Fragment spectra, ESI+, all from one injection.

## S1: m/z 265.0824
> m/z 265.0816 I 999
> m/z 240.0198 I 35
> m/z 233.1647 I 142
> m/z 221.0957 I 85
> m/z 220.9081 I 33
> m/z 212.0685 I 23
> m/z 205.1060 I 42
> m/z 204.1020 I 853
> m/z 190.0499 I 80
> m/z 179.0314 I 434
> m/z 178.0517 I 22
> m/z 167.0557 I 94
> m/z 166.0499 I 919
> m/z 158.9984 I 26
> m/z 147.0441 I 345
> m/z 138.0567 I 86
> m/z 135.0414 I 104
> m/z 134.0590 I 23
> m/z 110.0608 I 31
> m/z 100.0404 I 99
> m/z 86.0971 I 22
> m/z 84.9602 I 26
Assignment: Best ion formula, uncertain: C12H13N2O5+. This scan alone may not settle the call. RT 82 s.

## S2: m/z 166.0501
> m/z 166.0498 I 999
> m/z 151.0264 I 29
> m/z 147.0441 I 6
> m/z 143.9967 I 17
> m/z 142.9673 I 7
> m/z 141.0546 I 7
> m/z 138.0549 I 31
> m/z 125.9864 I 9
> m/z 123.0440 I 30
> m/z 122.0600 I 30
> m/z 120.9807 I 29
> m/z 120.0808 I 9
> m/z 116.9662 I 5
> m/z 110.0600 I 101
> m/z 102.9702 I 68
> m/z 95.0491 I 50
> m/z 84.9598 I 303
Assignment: Reads as calcium adduct ion (CaC2H12N3O3+). Estimated probability 0.59. RT 83 s.

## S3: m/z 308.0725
> m/z 293.0789 I 18
> m/z 291.0651 I 27
> m/z 268.0141 I 22
> m/z 267.0060 I 19
> m/z 264.1259 I 43
> m/z 231.0782 I 20
> m/z 219.0197 I 20
> m/z 207.0784 I 28
> m/z 194.0666 I 48
> m/z 193.0608 I 301
> m/z 178.0499 I 999 "C9H8NO3+"
> m/z 150.0570 I 141
> m/z 147.0450 I 27
> m/z 144.0670 I 56
> m/z 143.0334 I 120 "C6H7O4+"
> m/z 140.0721 I 76
> m/z 138.0562 I 65
> m/z 120.0815 I 21
> m/z 100.1123 I 109
> m/z 98.0606 I 24
> m/z 84.9606 I 54
> m/z 84.0814 I 28
Assignment: Best ion formula, uncertain: C15H12F2NO4+. Estimated probability 0.61. RT 83 s.
Chance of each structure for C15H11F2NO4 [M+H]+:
N-(1,3-benzodioxol-5-yl)-2-(2,4-difluorophenoxy)acetamide, O=C(COc1ccc(F)cc1F)Nc1ccc2c(c1)OCO2: 0.35
not listed: 0.65

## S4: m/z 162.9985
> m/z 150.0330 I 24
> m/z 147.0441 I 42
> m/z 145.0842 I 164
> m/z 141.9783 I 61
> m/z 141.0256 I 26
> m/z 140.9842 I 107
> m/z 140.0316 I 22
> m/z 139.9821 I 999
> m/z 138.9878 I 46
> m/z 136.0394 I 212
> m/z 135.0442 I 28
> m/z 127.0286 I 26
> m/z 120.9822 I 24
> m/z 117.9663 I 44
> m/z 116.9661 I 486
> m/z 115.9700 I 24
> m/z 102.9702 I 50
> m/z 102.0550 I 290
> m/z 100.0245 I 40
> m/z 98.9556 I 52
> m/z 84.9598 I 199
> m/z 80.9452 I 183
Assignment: Likely inorganic or metal-containing ion. Estimated probability 0.80. RT 84 s.

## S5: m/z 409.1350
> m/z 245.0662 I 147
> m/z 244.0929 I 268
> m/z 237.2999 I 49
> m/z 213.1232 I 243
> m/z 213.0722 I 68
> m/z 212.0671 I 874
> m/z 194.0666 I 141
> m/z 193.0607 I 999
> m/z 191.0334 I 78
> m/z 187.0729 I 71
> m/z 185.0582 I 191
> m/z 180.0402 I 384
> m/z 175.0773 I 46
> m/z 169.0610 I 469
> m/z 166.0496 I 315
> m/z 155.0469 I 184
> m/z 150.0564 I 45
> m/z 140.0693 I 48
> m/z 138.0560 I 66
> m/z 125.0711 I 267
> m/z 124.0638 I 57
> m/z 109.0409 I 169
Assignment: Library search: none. Formula candidates: C20H20F3N2O4+ 0.19. By mass alone: 125.0711 C6H9N2O+. RT 85 s.

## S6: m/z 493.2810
> m/z 493.2806 I 999 "C28H37N4O4+ (precursor)"
> m/z 476.2539 I 79 "C28H34N3O4+ (NH3 lost)"
> m/z 465.2577 I 61
> m/z 464.2545 I 188 "C27H34N3O4+ (CH3N lost)"
> m/z 450.2368 I 47 "C26H32N3O4+ (C2H5N lost)"
> m/z 419.2061 I 34 "C24H27N4O3+ (C4H10O lost)"
> m/z 348.1232 I 52 "C21H18NO4+"
> m/z 322.1479 I 36
> m/z 266.0929 I 36 "C15H12N3O2+"
> m/z 265.0855 I 184 "C17H13O3+"
> m/z 251.0701 I 122 "C16H11O3+"
> m/z 247.0753 I 66 "C17H11O2+"
> m/z 229.2019 I 71 "C11H25N4O+"
> m/z 214.1940 I 36
> m/z 212.1756 I 73 "C11H22N3O+"
> m/z 198.1632 I 34
> m/z 155.1179 I 161 "C8H15N2O+"
> m/z 129.1386 I 80 "C7H17N2+"
> m/z 112.1120 I 111 "C7H14N+"
> m/z 100.0768 I 34
> m/z 98.0964 I 91 "C6H12N+"
> m/z 84.0809 I 68 "C5H10N+"
Assignment: C28H37N4O4+; most likely C28H36N4O4 as [M+H]+. No structure assigned. Estimated probability 0.71. RT 86 s.
Chance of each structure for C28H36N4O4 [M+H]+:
O=C1C2c3cc(ccc3OC2c2ccc(O)cc2)C2CC(O)=NCCCN1CCCCNCCCN2: 0.35
O=C1CC2NCCCNCCCCN(CCCN1)C(=O)C=Cc1ccc(O)c(c1)Oc1ccc2cc1: 0.06
O=C1CC2NCCCNCCCCN(CCCN1)C(=O)C1c3c(cccc32)OC1c1ccc(O)cc1: 0.05
not listed: 0.54

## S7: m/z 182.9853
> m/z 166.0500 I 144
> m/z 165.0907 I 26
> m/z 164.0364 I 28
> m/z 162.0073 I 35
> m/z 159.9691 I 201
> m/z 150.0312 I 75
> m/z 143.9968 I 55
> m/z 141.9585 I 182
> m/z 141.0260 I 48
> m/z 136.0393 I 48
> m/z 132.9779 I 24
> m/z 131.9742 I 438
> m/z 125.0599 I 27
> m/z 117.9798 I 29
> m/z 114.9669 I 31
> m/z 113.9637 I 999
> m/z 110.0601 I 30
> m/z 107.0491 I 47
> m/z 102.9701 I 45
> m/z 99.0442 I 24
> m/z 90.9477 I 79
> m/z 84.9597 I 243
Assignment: Likely inorganic or metal-containing ion. Estimated probability 0.80. RT 86 s.

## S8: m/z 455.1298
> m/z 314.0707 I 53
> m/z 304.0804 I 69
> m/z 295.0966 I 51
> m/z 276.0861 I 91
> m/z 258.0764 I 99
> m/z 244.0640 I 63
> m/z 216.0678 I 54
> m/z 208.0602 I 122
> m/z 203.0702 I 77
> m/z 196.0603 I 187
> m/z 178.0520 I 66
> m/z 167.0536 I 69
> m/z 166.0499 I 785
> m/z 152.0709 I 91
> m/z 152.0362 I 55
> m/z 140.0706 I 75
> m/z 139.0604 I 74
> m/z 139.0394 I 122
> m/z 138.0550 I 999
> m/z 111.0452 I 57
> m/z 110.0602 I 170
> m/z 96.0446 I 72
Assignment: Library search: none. Formula: undetermined. By mass alone: 152.0709 C8H10NO2+, 140.0706 C7H10NO2+, 139.0394 C7H7O3+, 138.0550 C7H8NO2+, 110.0602 C6H8NO+, 96.0446 C5H6NO+. RT 86 s.

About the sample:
Sample origin: Zea mays
Instrument: Q-Exactive
Preparation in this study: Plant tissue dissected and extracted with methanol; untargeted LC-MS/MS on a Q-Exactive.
Extract: methanol
Material: corn plant tissue
Treatment: untreated control
Dataset: Corn-Bacillus Interaction V
Keywords: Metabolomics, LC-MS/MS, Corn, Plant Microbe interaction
